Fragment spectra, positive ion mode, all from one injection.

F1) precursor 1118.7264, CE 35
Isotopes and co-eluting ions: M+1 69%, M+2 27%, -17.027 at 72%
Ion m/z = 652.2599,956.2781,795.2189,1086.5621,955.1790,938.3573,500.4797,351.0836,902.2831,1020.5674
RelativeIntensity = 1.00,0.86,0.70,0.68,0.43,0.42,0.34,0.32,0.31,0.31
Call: Ion formula probably C60H96N9O11+. This ion alone may not settle the call. Some main peaks are unassigned, so the spectrum may be mixed. Retention 37.0 min.

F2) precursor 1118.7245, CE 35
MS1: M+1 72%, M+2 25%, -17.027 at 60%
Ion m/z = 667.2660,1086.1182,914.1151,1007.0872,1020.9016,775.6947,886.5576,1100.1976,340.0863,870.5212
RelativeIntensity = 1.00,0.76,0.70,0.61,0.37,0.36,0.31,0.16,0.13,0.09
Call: Ion formula probably C60H96N9O11+. This ion alone may not settle the call. Some main peaks are unassigned, so the spectrum may be mixed. Retention 36.2 min.

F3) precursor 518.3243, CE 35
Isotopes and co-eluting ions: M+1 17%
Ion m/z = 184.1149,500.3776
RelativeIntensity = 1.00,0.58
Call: Ion formula probably C26H49NO7P+. This scan alone may not settle the call. Some main peaks are unassigned, so the spectrum may be mixed. Retention 36.9 min.

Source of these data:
Study organism: Brassica oleracea var. capitata
MS platform: LTQ-FT (Thermo Fisher Scientific)
Run details: tissue: leaf; organism: Brassica oleracea var. capitata; cultivar: Hatukoi
Title: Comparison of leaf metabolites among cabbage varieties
